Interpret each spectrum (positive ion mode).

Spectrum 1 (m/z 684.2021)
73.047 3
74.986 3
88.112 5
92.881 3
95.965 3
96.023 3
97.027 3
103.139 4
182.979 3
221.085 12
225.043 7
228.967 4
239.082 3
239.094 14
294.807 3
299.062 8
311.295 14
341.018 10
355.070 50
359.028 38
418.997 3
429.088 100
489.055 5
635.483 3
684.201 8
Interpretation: Likely siloxane background ion. (p = 0.95) The spectrum may be mixed. Observed at 8.4 min. Energy setting: 23.

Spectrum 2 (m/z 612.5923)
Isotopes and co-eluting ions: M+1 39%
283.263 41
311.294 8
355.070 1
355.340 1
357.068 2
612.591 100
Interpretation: Tentative composition C38H78NO4+. Observed at 8.4 min. Energy setting: 23.
Annotated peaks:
- 612.591 C38H78NO4+ (precursor)
- 311.294 C20H39O2+
- 283.263 C18H35O2+

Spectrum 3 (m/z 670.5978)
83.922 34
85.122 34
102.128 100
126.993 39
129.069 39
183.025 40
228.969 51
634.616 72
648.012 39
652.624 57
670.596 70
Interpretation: Ion formula C40H80NO6+; adduct and structure open. This scan alone may not settle the call. Much of the strong signal is not assigned to this ion. The spectrum may be mixed. Observed at 8.4 min. Energy setting: 23.

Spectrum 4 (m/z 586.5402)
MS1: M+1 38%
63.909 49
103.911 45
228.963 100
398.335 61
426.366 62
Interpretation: Tentative composition C35H72NO5+. Much of the strong signal is not assigned to this ion. Observed at 8.5 min. Energy setting: 23.

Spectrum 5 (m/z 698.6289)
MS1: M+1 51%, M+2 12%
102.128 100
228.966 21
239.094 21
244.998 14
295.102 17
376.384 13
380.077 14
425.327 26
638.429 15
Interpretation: Tentative composition C42H84NO6+. This scan alone may not settle the call. Observed at 8.5 min. Energy setting: 23.

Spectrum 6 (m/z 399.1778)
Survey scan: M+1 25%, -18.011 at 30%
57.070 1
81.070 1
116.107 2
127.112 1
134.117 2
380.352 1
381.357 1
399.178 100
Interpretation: Tentative composition C21H28NaO6+. This ion alone may not settle the call. Observed at 8.5 min. Energy setting: 23.

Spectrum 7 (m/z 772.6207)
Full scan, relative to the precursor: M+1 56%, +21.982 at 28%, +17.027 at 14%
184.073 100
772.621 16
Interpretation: Probably PC O-36:2, C44H86NO7P, as [M+H]+. (p = 0.75). Observed at 8.5 min. Energy setting: 23.
Annotated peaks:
- 772.621 C44H87NO7P+ (precursor)
- 184.073 C5H15NO4P+

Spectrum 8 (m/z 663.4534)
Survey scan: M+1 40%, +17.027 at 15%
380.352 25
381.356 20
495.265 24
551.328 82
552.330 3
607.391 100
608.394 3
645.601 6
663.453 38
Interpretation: [M+H]+ of C42H63O4P, probably Tris(2,4-di-tert-butylphenyl)phosphate, CC(C)(C)c1ccc(OP(=O)(Oc2ccc(C(C)(C)C)cc2C(C)(C)C)Oc2ccc(C(C)(C)C)cc2C(C)(C)C)c(C(C)(C)C)c1. (p = 0.78). Observed at 8.5 min. Energy setting: 23.
Annotated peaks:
- 663.453 C42H64O4P+ (precursor)
- 607.391 C38H56O4P+ (loss of C4H8)
- 551.328 C34H48O4P+ (loss of C8H16)
- 495.265 C30H40O4P+ (loss of C12H24)
Chance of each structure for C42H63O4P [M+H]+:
- Tris(2,4-di-tert-butylphenyl)phosphate, CC(C)(C)c1ccc(OP(=O)(Oc2ccc(C(C)(C)C)cc2C(C)(C)C)Oc2ccc(C(C)(C)C)cc2C(C)(C)C)c(C(C)(C)C)c1 0.78
- not listed 0.22

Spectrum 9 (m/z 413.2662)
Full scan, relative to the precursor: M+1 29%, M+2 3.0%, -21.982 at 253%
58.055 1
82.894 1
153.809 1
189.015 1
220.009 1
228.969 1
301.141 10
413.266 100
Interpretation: Tentatively Dioctyl Phthalate, CCCCCCCCOC(=O)c1ccccc1C(=O)OCCCCCCCC or a related isomer (C24H38O4, [M+Na]+). Class: Benzene and substituted derivatives. (p = 0.61). Observed at 8.6 min. Energy setting: 23.
Annotated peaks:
- 413.266 C24H38NaO4+ (precursor)
- 301.141 C16H22NaO4+ (loss of C8H16)
- 189.015 C8H6NaO4+
Chance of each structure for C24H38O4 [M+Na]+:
- Dioctyl Phthalate, CCCCCCCCOC(=O)c1ccccc1C(=O)OCCCCCCCC 0.61
- Diisooctyl phthalate, CC(C)CCCCCOC(=O)c1ccccc1C(=O)OCCCCCC(C)C 0.12
- CCCCCCCCOC(=O)c1ccccc1C(=O)OCC(C)CC(C)(C)C 0.05
- not listed 0.22

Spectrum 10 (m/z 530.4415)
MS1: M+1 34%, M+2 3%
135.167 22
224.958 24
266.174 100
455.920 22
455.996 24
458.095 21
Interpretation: Tentative composition C30H60NO6+. This scan alone may not settle the call. Much of the strong signal is not assigned to this ion. Observed at 8.6 min. Energy setting: 23.

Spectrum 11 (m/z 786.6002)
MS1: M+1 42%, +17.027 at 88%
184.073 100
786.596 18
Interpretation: Tentative composition C44H85NO8P+. (p = 0.87). Observed at 8.6 min. Energy setting: 23.
Annotated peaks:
- 786.596 C44H85NO8P+ (precursor)
- 184.073 C5H15NO4P+

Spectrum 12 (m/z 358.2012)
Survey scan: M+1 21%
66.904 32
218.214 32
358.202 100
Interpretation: Tentative composition C21H28NO4+. This scan alone may not settle the call. Observed at 8.6 min. Energy setting: 23.

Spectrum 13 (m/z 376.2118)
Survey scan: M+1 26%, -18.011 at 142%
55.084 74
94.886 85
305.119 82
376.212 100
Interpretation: Tentative composition C21H30NO5+. This scan alone may not settle the call. Much of the strong signal is not assigned to this ion. Observed at 8.6 min. Energy setting: 23.

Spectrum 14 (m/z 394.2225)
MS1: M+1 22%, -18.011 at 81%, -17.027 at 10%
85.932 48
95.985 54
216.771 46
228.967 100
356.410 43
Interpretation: Tentative composition C21H32NO6+. This scan alone may not settle the call. Observed at 8.6 min. Energy setting: 23.

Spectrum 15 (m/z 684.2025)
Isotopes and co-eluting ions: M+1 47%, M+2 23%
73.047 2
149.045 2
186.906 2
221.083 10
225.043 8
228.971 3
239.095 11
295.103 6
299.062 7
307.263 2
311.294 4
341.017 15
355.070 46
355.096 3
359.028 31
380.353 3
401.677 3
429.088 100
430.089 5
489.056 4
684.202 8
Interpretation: Likely siloxane background ion. (p = 0.95). Observed at 8.6 min. Energy setting: 23.

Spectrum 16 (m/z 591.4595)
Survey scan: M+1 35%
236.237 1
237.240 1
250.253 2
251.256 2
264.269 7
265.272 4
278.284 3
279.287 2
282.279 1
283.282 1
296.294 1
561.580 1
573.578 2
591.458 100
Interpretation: Ion formula C34H64NaO6+; adduct and structure open. This ion alone may not settle the call. Observed at 8.6 min. Energy setting: 23.

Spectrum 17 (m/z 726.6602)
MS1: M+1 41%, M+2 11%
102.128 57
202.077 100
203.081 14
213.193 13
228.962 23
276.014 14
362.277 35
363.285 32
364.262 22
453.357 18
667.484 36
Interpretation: Tentative composition C44H88NO6+. This scan alone may not settle the call. Observed at 8.6 min. Energy setting: 23.

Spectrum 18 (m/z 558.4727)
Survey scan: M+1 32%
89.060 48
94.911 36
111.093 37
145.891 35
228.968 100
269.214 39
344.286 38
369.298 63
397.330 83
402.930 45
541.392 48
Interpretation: Tentative composition C32H64NO6+. Much of the strong signal is not assigned to this ion. Observed at 8.6 min. Energy setting: 23.

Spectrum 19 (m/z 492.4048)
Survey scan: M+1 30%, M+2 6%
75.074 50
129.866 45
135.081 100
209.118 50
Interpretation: Tentative composition C30H54NO4+. (p = 0.52). Observed at 8.6 min. Energy setting: 23.
Annotated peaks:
- 209.118 C12H17O3+
- 135.081 C9H11O+

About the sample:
Species: Homo sapiens
Mass spectrometer: Thermo Orbitrap Exploris 240
Study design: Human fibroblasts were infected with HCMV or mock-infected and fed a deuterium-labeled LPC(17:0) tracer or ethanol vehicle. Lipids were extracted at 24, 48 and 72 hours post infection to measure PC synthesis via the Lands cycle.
Sample: treatment: HCMV infection (TB40/E-GFP); strain: HFF-hTERT fibroblasts; time: 48 hours post infection; material: cultured fibroblast cells; chromatography: Reversed phase; Phenomenex Kinetex C18 (100 x 2.1mm,2.6um)
Dataset: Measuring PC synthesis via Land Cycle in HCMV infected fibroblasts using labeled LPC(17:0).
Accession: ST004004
